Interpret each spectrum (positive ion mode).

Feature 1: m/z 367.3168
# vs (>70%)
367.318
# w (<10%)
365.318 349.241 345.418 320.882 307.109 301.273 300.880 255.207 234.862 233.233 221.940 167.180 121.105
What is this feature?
Ion formula C21H44NaO3+; adduct and structure open. This ion alone may not settle the call. Retention time: 492 s.

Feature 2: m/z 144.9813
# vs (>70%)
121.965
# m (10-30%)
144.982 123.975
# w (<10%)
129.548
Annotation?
Probably not a sample metabolite as such: iron adduct ion, FeC3H7NO2+. This scan alone may not settle the call. Retention time: 507 s.

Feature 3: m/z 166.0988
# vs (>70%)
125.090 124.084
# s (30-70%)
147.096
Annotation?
Tentative composition C8H12N3O+. This scan alone may not settle the call. Some main peaks are unassigned, so the spectrum may be mixed. Retention time: 545 s.

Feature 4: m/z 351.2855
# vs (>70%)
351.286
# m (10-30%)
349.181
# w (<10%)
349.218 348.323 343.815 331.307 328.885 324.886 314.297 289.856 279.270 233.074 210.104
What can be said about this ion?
Ion formula C20H40NaO3+; adduct and structure open. This ion alone may not settle the call. Retention time: 485 s.

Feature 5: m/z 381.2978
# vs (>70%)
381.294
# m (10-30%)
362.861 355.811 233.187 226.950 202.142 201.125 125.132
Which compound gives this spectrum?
Tentative composition C21H42NaO4+. This ion alone may not settle the call. Retention time: 477 s.

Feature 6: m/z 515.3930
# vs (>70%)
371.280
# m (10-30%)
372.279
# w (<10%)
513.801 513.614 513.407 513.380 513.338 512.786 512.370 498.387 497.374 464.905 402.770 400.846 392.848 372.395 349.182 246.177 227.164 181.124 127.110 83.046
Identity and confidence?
Tentative composition C29H55O7+. This scan alone may not settle the call. Retention time: 494 s.
Fragment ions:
  227.164 = C13H23O3+
  371.280 = C21H39O5+

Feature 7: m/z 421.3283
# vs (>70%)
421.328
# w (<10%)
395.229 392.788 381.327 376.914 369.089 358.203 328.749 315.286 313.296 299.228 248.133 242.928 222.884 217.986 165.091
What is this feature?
Tentative composition C24H46NaO4+. This ion alone may not settle the call. Retention time: 493 s.

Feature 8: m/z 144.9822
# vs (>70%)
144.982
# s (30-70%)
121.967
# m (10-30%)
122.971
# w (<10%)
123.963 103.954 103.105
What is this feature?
Likely inorganic or metal-containing ion. Retention time: 519 s.

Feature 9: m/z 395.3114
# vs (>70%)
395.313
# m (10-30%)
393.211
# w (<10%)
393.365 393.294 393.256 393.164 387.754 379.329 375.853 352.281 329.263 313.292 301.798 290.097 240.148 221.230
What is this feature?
Tentative composition C24H43O4+. This scan alone may not settle the call. Retention time: 486 s.

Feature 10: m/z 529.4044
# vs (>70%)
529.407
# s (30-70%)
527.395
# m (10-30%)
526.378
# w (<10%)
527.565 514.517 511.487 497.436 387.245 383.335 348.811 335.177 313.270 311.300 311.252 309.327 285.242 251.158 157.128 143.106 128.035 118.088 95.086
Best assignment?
Tentative composition C28H58NaO7+. This ion alone may not settle the call. Retention time: 478 s.

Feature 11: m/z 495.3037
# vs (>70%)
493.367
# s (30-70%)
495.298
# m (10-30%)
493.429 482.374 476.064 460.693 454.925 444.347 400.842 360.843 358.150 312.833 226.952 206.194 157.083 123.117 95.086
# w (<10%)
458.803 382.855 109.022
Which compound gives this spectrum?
Ion formula C29H45NaO3P+; adduct and structure open. This ion alone may not settle the call. Some main peaks are unassigned, so the spectrum may be mixed. Retention time: 504 s.

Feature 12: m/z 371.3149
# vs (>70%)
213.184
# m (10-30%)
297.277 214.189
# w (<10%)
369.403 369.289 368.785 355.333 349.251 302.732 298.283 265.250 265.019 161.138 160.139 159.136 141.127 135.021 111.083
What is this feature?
Tentative composition C22H43O4+. This scan alone may not settle the call. Retention time: 489 s.
Fragment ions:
  141.127 = C9H17O+
  213.184 = C13H25O2+
  297.277 = C19H37O2+

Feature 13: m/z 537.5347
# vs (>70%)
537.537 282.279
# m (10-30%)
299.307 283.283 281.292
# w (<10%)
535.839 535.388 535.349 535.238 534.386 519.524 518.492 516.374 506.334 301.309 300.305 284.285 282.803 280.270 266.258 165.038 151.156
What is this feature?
Tentatively N-[2-(hexadecanoylamino)ethyl]hexadecanamide, CCCCCCCCCCCCCCCC(=O)NCCNC(=O)CCCCCCCCCCCCCCC or a related isomer (C34H68N2O2, [M+H]+). Class: Fatty Acyls. Retention time: 534 s.
Fragment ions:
  281.292 = C18H37N2+
  282.279 = C18H36NO+
  299.307 = C18H39N2O+
  537.537 = C34H69N2O2+ precursor
Chance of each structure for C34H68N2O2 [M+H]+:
  N-[2-(hexadecanoylamino)ethyl]hexadecanamide, CCCCCCCCCCCCCCCC(=O)NCCNC(=O)CCCCCCCCCCCCCCC: 0.65
  something else: 0.35

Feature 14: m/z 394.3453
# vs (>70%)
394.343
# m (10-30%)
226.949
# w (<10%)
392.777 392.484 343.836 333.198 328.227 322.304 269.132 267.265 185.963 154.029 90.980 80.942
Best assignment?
Tentative composition C28H44N+. This scan alone may not settle the call. Retention time: 538 s.

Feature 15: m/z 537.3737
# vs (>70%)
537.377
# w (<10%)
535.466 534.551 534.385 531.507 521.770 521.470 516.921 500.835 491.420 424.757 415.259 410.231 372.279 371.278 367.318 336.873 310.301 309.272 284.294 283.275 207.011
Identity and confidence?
Tentative composition C29H54NaO7+. This ion alone may not settle the call. Retention time: 493 s.

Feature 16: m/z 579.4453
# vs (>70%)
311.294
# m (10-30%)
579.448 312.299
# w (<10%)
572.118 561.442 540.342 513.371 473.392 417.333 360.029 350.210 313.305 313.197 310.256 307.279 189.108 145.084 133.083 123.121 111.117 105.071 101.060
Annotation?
Tentative composition C31H63O9+. Retention time: 470 s.
Fragment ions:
  311.294 = C20H39O2+
  579.448 = C31H63O9+ precursor
Chance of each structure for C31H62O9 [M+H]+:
  CCCCCCCCCCCCCCCCCC(=O)OCCOCC(COCCOCCOCCO)OCCO (in silico): 0.10
  something else: 0.90

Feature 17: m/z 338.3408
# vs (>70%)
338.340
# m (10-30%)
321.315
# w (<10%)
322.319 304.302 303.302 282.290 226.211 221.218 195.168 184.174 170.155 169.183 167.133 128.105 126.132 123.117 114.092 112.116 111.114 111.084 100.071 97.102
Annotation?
Likely the lipid FA 22:1 amide (C22H43NO, [M+H]+). Retention time: 503 s.
Fragment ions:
  97.102 = C7H13+
  114.092 = C6H12NO+
  123.117 = C9H15+
  128.105 = C7H14NO+
  170.155 = C10H20NO+
  303.302 = C22H39+
  304.302 = C21H38N+
  321.315 = C22H41O+
  338.340 = C22H44NO+ precursor

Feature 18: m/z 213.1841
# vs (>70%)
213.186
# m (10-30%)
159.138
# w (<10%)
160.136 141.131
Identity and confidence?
Tentative composition C13H25O2+. Retention time: 489 s.
Fragment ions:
  159.138 = C9H19O2+
  213.186 = C13H25O2+ precursor
Chance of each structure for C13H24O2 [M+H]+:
  but-3-enyl nonanoate, C=CCCOC(=O)CCCCCCCC: 0.14
  2-ethyl-2-[3-(2-methylprop-1-enoxy)propyl]oxolane, CCC1(CCCOC=C(C)C)CCCO1: 0.05
  something else: 0.81

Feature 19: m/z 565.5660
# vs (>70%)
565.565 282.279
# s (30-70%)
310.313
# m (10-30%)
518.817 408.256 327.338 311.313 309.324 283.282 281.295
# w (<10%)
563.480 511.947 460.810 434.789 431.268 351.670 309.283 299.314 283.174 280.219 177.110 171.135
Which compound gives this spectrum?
Tentative composition C36H73N2O2+. Retention time: 519 s.
Fragment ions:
  281.295 = C18H37N2+
  282.279 = C18H36NO+
  309.283 = C20H37O2+
  309.324 = C20H41N2+
  310.313 = C20H40NO+
  327.338 = C20H43N2O+
  565.565 = C36H73N2O2+ precursor
Chance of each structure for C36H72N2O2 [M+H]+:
  N-[2-(hexadecanoylamino)ethyl]octadecanamide, CCCCCCCCCCCCCCCCCC(=O)NCCNC(=O)CCCCCCCCCCCCCCC: 0.21
  N-[4-(hexadecanoylamino)butyl]hexadecanamide, CCCCCCCCCCCCCCCC(=O)NCCCCNC(=O)CCCCCCCCCCCCCCC: 0.07
  something else: 0.72

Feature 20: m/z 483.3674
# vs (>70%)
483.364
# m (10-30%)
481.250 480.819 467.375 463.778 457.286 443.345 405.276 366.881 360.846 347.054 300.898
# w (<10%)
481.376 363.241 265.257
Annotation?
Tentative composition C26H52NaO6+. This ion alone may not settle the call. Some main peaks are unassigned, so the spectrum may be mixed. Retention time: 488 s.

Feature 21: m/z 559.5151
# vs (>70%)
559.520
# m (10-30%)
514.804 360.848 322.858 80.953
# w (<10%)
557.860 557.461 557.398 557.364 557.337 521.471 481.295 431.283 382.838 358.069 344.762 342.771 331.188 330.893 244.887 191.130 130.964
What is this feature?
Tentative composition C34H68N2NaO2+. This ion alone may not settle the call. Retention time: 530 s.

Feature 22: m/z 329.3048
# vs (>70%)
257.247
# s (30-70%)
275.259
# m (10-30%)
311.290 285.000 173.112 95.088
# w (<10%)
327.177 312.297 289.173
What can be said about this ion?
C20H41O3+; most likely C20H40O3 as [M+H]+. No structure assigned. Retention time: 486 s.
Fragment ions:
  257.247 = C16H33O2+
  275.259 = C16H35O3+
Chance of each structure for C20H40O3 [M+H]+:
  Glycol stearate, CCCCCCCCCCCCCCCCCC(=O)OCCO: 0.30
  1-hydroxybutan-2-yl hexadecanoate, CCCCCCCCCCCCCCCC(=O)OC(CC)CO: 0.08
  2-hydroxybutyl hexadecanoate, CCCCCCCCCCCCCCCC(=O)OCC(O)CC: 0.04
  3-hydroxybutan-2-yl hexadecanoate, CCCCCCCCCCCCCCCC(=O)OC(C)C(C)O: 0.04
  something else: 0.54

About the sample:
Species: Homo sapiens
MS platform: maXis
Preparation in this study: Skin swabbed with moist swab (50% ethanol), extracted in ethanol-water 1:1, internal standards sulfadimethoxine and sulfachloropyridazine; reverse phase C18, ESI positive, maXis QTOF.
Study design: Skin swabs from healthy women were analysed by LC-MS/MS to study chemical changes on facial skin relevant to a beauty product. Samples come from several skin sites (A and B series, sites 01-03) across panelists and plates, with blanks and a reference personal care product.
Clinical group: healthy
Material: facial skin swab
Method: C18 reverse phase, ESI positive, maXis
Extract: ethanol-water 1:1
Data set: Shiseido skin samples
Accession: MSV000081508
